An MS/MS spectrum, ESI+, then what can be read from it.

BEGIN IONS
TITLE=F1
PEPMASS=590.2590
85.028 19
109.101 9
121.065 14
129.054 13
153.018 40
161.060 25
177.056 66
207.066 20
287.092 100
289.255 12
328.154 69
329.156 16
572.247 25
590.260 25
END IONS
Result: Tentative composition C30H40NO11+. Confidence 0.78. RT 206 s.
Peak assignments: 590.260 precursor; 572.247 C30H38NO10+ (loss of H2O); 328.154 C19H22NO4+; 287.092 C16H15O5+; 207.066 C11H11O4+; 177.056 C10H9O3+; 161.060 C10H9O2+; 153.018 C7H5O4+; 129.054 C6H9O3+; 121.065 C8H9O+; 109.101 C8H13+; 85.028 C4H5O2+

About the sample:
Sample origin: Citrus sinensis
Acquired on: maXis 4G
Preparation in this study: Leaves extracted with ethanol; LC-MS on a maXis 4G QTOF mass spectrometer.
Method: maXis 4G LC-MS
Extract: ethanol
Material: leaf
Data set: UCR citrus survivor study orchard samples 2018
